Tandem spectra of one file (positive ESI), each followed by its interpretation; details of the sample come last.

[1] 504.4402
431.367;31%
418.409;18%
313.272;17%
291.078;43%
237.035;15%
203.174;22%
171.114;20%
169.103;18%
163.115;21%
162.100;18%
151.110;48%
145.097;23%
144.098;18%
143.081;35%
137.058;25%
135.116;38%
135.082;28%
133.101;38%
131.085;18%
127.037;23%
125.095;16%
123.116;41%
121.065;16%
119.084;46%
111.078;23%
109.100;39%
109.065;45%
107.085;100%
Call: By mass alone: 131.085 C10H11+, 123.116 C9H15+, 107.085 C8H11+. RT 15.3 min.

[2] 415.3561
273.163;11%
229.124;23%
210.142;9%
177.159;21%
175.108;13%
173.134;15%
165.068;21%
163.071;13%
159.116;43% C12H15+
157.100;23% C12H13+
149.131;17% C11H17+
147.114;76%
145.101;17% C11H13+
136.118;17%
135.116;100% C10H15+
135.079;22% C9H11O+
133.100;27%
131.083;14%
129.067;19%
123.117;17% C9H15+
121.100;53%
119.084;61% C9H11+
117.070;14% C9H9+
111.080;36% C7H11O+
109.103;15%
109.067;35%
107.085;51% C8H11+
105.069;12% C8H9+
Call: Best ion formula, uncertain: C28H47O2+. (p = 0.85). RT 15.5 min.
Possible structures for C28H46O2 [M+H]+ (probability): Cholesterol Formate, CC(C)CCCC(C)C1CCC2C3CC=C4CC(OC=O)CCC4(C)C3CCC12C: 23% | 24-methylene-cholest-5-en-3beta,19-diol, C=C(CCC(C)C1CCC2C3CC=C4CC(O)CCC4(CO)C3CCC12C)C(C)C: 6% | 24-methylenecholest-4-ene-3beta,6beta-diol, C=C(CCC(C)C1CCC2C3CC(O)C4=CC(O)CCC4(C)C3CCC12C)C(C)C: 5% | other: 66%

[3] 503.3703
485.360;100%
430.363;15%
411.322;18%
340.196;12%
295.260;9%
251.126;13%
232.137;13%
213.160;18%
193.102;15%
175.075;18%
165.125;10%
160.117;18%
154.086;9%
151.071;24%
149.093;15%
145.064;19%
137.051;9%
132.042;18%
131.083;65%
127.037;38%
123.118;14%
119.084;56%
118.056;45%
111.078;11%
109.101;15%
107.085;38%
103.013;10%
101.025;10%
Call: Mass differences fit H2O to 485.360. By mass alone: 123.118 C9H15+, 109.101 C8H13+. Candidate ion formulas, none certain: C29H52NaO5+, score 0.30. RT 15.4 min.

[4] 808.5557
593.459;15% C32H65O9+
335.256;74% C21H35O3+
333.243;32% C21H33O3+
294.208;13%
261.221;11% C18H29O+
259.206;100% C18H27O+
241.195;18% C18H25+
239.180;11% C18H23+
231.210;12% C17H27+
215.180;11% C16H23+
205.147;11%
177.127;16% C12H17O+
171.116;16% C13H15+
161.131;24% C12H17+
159.117;14% C12H15+
157.098;12%
149.131;11% C11H17+
149.096;15% C10H13O+
147.116;35% C11H15+
143.085;15% C11H11+
139.114;12%
135.117;20% C10H15+
133.101;18%
121.101;29%
119.087;13%
109.101;34% C8H13+
109.064;11% C7H9O+
107.085;11% C8H11+
Call: Best ion formula, uncertain: C45H78NO11+. Another ion of the same compound would help confirm this. (p = 0.68). RT 15.5 min.

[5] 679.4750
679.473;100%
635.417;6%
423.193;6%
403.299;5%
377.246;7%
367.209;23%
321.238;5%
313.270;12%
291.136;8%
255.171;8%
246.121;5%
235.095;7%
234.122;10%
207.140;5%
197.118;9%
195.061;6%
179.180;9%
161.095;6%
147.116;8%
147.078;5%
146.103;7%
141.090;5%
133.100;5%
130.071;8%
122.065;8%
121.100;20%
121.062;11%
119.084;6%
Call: No annotation. RT 15.3 min.

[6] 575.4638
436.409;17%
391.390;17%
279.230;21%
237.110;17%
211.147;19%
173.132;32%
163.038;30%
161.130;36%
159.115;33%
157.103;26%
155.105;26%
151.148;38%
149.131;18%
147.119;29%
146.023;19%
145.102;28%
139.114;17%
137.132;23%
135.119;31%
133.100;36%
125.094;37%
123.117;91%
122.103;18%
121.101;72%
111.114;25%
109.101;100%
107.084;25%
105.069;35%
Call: By mass alone: 173.132 C13H17+, 151.148 C11H19+, 145.102 C11H13+, 123.117 C9H15+, 109.101 C8H13+. RT 15.3 min.

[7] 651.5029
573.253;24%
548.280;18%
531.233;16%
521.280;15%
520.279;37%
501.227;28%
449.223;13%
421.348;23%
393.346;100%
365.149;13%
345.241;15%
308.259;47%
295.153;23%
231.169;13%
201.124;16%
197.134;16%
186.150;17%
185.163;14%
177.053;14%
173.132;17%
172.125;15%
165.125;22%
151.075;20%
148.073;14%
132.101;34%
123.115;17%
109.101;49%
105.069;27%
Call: By mass alone: 173.132 C13H17+, 109.101 C8H13+. RT 15.3 min.

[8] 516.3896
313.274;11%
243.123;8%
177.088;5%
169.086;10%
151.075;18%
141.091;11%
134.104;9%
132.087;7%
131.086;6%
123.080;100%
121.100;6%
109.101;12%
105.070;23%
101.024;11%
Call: By mass alone: 131.086 C10H11+, 109.101 C8H13+, 105.070 C8H9+. RT 15.4 min.

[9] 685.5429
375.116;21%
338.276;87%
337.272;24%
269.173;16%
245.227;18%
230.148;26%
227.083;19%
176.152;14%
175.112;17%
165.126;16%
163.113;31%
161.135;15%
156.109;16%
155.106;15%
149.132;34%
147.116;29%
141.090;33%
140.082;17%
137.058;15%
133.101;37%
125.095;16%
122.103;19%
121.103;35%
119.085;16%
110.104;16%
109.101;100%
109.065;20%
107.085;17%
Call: By mass alone: 149.132 C11H17+, 147.116 C11H15+, 119.085 C9H11+, 109.101 C8H13+. RT 15.5 min.

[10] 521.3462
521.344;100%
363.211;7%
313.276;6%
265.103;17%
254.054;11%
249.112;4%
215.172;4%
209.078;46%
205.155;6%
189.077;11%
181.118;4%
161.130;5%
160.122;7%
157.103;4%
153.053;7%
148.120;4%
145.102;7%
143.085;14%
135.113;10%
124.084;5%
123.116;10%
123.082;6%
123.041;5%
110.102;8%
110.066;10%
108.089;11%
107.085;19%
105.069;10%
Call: By mass alone: 145.102 C11H13+, 123.116 C9H15+, 105.069 C8H9+. RT 15.4 min.

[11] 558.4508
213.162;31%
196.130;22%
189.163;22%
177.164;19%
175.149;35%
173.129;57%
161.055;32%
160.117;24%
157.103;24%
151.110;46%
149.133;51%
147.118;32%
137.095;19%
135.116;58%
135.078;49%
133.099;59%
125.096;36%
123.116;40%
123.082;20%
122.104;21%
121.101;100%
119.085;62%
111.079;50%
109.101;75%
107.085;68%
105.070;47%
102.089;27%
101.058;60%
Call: By mass alone: 149.133 C11H17+, 123.116 C9H15+, 109.101 C8H13+, 105.070 C8H9+. RT 15.5 min.

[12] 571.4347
293.111;17%
255.158;27% C14H23O4+
239.177;18% C18H23+
217.190;21%
203.144;19% C14H19O+
200.137;19%
187.148;19% C14H19+
181.099;17% C14H13+
173.130;35% C13H17+
161.131;25% C12H17+
159.117;32% C12H15+
153.126;19% C10H17O+
147.116;41% C11H15+
145.102;22% C11H13+
135.117;42% C10H15+
133.102;31%
131.083;39%
125.096;24% C8H13O+
123.114;25%
123.081;23% C8H11O+
121.100;64%
121.063;31%
119.085;63% C9H11+
117.070;52% C9H9+
113.096;37% C7H13O+
109.101;48% C8H13+
109.062;21%
107.085;100% C8H11+
Call: Best ion formula, uncertain: C36H59O5+. A better scan would help confirm this. (p = 0.80). RT 15.4 min.

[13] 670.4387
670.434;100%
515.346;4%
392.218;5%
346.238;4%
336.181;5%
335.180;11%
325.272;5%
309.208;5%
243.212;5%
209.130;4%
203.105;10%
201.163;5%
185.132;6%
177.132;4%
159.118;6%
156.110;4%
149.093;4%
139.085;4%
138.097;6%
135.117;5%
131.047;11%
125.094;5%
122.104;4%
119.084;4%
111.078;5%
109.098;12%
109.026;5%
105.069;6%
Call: Best ion formula, uncertain: C40H61O8+. The selected precursor is its M+1 isotope peak. RT 15.5 min.

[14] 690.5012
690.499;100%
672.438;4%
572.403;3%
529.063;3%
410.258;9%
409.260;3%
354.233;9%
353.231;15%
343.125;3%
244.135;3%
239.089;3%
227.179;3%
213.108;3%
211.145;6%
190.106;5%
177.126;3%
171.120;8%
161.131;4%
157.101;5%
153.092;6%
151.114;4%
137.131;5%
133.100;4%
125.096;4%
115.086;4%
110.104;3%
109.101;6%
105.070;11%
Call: By mass alone: 157.101 C12H13+, 153.092 C9H13O2+, 115.086 C5H11N2O+, 109.101 C8H13+, 105.070 C8H9+. RT 15.4 min.

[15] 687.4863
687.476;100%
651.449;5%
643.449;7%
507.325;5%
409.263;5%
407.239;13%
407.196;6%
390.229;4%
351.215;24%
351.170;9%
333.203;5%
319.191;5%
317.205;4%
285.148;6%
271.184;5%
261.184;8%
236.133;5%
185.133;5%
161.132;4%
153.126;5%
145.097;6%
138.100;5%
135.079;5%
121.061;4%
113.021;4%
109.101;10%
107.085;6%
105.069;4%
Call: By mass alone: 161.132 C12H17+, 109.101 C8H13+, 105.069 C8H9+. RT 15.3 min.

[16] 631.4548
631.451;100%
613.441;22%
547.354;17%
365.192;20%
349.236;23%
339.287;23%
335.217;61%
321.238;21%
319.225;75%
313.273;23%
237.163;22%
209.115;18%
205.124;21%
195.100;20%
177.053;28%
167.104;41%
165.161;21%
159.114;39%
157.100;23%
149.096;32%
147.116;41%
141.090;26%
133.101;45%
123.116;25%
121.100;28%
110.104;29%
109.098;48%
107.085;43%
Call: Mass differences fit H2O to 613.441. By mass alone: 147.116 C11H15+, 123.116 C9H15+, 107.085 C8H11+. Candidate ion formulas, none certain: C36H64NaO7+, score 0.36. RT 15.3 min.

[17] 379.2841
209.150;8%
193.122;100% C12H17O2+
159.044;7% C10H7O2+
157.104;6%
149.025;9%
145.102;5% C11H13+
137.059;25% C8H9O2+
135.114;6%
123.078;12%
119.084;5% C9H11+
111.078;11%
107.085;14% C8H11+
Call: Best ion formula, uncertain: C23H39O4+. (p = 0.71). RT 15.6 min.

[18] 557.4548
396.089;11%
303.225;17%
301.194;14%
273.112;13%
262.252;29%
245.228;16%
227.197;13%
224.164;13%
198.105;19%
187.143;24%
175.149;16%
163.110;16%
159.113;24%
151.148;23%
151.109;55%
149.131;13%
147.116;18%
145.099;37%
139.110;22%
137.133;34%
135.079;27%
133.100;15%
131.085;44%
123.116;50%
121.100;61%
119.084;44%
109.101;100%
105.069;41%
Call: By mass alone: 151.148 C11H19+, 137.133 C10H17+, 131.085 C10H11+, 123.116 C9H15+, 109.101 C8H13+, 105.069 C8H9+. RT 15.5 min.

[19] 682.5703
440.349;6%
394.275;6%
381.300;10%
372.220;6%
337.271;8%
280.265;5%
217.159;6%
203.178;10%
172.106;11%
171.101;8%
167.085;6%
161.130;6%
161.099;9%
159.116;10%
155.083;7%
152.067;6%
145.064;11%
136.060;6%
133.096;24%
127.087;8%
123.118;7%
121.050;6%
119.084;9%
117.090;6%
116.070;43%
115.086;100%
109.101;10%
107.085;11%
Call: By mass alone: 116.070 C5H10NO2+, 115.086 C5H11N2O+, 109.101 C8H13+, 107.085 C8H11+. RT 15.5 min.

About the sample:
Source: Oldenlandia diffusa
MS platform: 6545 Q-TOF LC/MS
Preparation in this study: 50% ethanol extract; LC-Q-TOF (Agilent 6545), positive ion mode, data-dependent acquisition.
Sample metadata: extract: 50% ethanol; material: herbal medicine (traditional Chinese medicine) extract
Data set: TCM BHSSC 50% EtOH extract Positive ion data
Tags: TCM, 50% EtOH extract
Repository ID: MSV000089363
